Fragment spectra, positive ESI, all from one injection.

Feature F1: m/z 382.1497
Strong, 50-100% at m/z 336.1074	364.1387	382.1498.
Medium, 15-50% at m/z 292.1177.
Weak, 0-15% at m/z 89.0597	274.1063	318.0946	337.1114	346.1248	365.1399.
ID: Ion C18H24NO8+, likely [M+H]+ of C18H23NO8; structure open. Observed at 88 s.
Assigned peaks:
- 89.0597: C4H9O2+
- 274.1063: C15H16NO4+
- 292.1177: C15H18NO5+ (C3H6O3 lost)
- 336.1074: C16H18NO7+ (C2H6O lost)
- 364.1387: C18H22NO7+ (H2O lost)
- 382.1498: C18H24NO8+ precursor

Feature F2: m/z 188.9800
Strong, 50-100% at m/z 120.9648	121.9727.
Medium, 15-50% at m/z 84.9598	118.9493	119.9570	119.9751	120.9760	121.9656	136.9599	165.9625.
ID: Reads as inorganic or metal-containing ion. Observed at 465 s.

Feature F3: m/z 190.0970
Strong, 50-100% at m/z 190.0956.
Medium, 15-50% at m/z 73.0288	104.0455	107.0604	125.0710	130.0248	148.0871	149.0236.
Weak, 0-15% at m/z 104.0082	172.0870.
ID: Mass differences fit H2O to 172.0870, C2H2O to 148.0871. Low-mass fragments fit 107.0604 C6H7N2+. No formula scored well. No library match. Observed at 258 s.

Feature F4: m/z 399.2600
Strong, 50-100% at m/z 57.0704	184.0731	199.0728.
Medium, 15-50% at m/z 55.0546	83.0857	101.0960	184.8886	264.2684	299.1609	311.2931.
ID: Low-mass fragments fit 83.0857 C6H11+, 57.0704 C4H9+, 55.0546 C4H7+. No formula scored well. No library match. Observed at 315 s.

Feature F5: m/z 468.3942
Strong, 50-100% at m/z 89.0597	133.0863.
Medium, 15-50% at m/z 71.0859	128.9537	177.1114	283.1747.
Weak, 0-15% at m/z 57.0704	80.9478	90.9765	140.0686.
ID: Low-mass fragments fit 133.0863 C6H13O3+, 89.0597 C4H9O2+, 71.0859 C5H11+, 57.0704 C4H9+. No formula scored well. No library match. Observed at 275 s.

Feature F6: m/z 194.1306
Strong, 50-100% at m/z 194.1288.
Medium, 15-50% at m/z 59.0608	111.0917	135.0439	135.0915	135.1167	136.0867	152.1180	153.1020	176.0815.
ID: Low-mass fragments fit 135.1167 C10H15+, 111.0917 C6H11N2+, 59.0608 C2H7N2+. No formula scored well. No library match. Observed at 461 s.

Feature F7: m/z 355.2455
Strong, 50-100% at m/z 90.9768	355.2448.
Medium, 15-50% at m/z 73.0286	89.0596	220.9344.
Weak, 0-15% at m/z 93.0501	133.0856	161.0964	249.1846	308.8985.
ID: The ion is C18H36NaO5+. Another ion of the same compound would help confirm this. Observed at 198 s.

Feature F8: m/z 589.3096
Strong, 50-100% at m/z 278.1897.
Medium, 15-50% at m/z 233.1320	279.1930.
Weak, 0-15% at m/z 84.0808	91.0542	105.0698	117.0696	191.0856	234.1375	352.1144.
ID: Low-mass fragments fit 117.0696 C9H9+, 105.0698 C8H9+, 91.0542 C7H7+. No formula scored well. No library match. Observed at 178 s.

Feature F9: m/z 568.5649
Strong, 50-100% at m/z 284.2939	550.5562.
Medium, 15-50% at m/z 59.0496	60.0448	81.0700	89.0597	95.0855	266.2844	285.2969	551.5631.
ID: Likely the lipid Cer 36:0;O2 (C36H73NO3, [M+H]+). Observed at 336 s.
Assigned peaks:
- 59.0496: C3H7O+
- 60.0448: C2H6NO+
- 81.0700: C6H9+
- 95.0855: C7H11+
- 266.2844: C18H36N+
- 284.2939: C18H38NO+
- 550.5562: C36H72NO2+ (H2O lost)

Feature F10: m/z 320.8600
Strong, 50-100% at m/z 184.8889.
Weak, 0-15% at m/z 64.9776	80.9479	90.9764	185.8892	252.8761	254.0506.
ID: Reads as inorganic or metal-containing ion. Observed at 316 s.

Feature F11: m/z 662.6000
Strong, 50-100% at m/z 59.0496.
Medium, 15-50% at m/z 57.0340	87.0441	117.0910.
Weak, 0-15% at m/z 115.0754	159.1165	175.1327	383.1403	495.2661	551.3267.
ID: Low-mass fragments fit 87.0441 C4H7O2+, 59.0496 C3H7O+, 57.0340 C3H5O+. No formula scored well. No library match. Observed at 373 s.

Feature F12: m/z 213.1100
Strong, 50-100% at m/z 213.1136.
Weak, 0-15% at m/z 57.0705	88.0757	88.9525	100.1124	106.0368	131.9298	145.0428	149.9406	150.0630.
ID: Reads as inorganic or metal-containing ion. A better scan would help confirm this. Observed at 271 s.

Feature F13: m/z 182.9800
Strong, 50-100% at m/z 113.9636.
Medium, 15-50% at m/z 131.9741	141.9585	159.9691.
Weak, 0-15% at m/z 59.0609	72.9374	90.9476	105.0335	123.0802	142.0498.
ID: Reads as inorganic or metal-containing ion. Observed at 224 s.

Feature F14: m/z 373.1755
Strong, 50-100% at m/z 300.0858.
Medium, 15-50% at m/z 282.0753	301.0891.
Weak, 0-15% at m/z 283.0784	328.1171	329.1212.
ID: Mass differences fit C2H7N to 328.1171. Formula candidates: C20H25N2O5+, score 0.34. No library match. Observed at 179 s.

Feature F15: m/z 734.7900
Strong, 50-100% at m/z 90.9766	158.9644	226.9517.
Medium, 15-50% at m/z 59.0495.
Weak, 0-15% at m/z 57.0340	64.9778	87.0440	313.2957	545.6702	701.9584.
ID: Low-mass fragments fit 59.0495 C3H7O+, 57.0340 C3H5O+. No formula scored well. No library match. Observed at 438 s.

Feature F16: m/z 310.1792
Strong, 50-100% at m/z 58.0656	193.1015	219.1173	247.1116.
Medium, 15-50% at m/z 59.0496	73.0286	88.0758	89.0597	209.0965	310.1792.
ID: Best ion formula, uncertain: C20H24NO2+. Observed at 150 s.
Assigned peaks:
- 58.0656: C3H8N+
- 59.0496: C3H7O+
- 73.0286: C3H5O2+
- 88.0758: C4H10NO+
- 193.1015: C15H13+
- 209.0965: C15H13O+
- 219.1173: C17H15+ (C3H9NO2 lost)
- 247.1116: C18H15O+ (C2H9NO lost)
- 310.1792: C20H24NO2+ precursor

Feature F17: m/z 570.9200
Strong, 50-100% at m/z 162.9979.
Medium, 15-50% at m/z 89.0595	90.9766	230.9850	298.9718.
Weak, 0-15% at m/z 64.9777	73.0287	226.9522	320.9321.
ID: Reads as inorganic or metal-containing ion. Observed at 438 s.

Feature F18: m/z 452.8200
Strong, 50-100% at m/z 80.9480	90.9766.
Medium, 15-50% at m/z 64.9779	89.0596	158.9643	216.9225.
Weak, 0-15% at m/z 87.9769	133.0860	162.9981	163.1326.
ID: Reads as inorganic or metal-containing ion. Observed at 420 s.

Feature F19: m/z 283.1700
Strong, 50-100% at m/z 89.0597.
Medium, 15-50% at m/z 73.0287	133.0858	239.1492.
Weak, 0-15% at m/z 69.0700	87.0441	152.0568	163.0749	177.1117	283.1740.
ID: Low-mass fragments fit 89.0597 C4H9O2+, 87.0441 C4H7O2+, 73.0287 C3H5O2+. No formula scored well. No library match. Observed at 511 s.

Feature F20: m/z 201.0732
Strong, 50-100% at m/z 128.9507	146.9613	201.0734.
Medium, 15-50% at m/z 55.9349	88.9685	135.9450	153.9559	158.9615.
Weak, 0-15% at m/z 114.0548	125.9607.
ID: Reads as inorganic or metal-containing ion. Observed at 184 s.

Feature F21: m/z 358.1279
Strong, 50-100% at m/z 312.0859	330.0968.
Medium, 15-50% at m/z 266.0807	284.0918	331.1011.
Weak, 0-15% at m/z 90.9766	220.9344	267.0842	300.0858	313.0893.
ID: Ion C19H20NO6+, likely [M+H]+ of C19H19NO6; structure open. Observed at 179 s.
Assigned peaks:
- 266.0807: C16H12NO3+ (C3H8O3 lost)
- 284.0918: C16H14NO4+ (C3H6O2 lost)
- 300.0858: C16H14NO5+ (C3H6O lost)
- 312.0859: C17H14NO5+ (C2H6O lost)
- 330.0968: C17H16NO6+ (C2H4 lost)
Possible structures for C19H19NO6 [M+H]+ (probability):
- 10% CCOC(=O)c1cn2c(cc1=O)-c1cc3c(cc1CC2)OCC(O)CO3
- 90% other

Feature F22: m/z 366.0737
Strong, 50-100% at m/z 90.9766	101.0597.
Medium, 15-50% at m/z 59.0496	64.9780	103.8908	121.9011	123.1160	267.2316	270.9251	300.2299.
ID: The ion is C18H17KNO5+. Another ion of the same compound would help confirm this. Observed at 181 s.

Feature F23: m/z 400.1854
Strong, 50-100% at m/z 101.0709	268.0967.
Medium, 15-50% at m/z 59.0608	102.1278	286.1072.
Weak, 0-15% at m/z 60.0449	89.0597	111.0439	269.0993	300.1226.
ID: Low-mass fragments fit 102.1278 C6H16N+, 101.0709 C4H9N2O+, 60.0449 C2H6NO+, 59.0608 C2H7N2+. Formula candidates: C21H26N3O5+, score 0.13. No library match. Observed at 201 s.

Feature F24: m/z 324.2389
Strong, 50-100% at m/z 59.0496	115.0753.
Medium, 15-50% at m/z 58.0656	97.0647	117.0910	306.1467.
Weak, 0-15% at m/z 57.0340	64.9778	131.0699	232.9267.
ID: Best ion formula, uncertain: C15H34NO6+. Class: Organooxygen compounds. Observed at 147 s.
Assigned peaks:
- 57.0340: C3H5O+
- 59.0496: C3H7O+
- 97.0647: C6H9O+
- 115.0753: C6H11O2+
- 117.0910: C6H13O2+
- 131.0699: C6H11O3+

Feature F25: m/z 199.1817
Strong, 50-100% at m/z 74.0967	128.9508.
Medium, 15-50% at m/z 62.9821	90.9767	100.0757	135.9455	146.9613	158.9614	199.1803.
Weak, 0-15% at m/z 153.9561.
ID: Best ion formula, uncertain: C11H23N2O+. Some main peaks are unassigned, so the spectrum may be mixed. Observed at 251 s.

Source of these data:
Species: Homo sapiens
MS platform: Q Exactive
Study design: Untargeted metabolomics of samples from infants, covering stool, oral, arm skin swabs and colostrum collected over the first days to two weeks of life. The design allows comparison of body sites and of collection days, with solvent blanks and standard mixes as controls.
Extract: ethanol-water (9:1)
Method: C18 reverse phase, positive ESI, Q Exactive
Run type: standard
Repository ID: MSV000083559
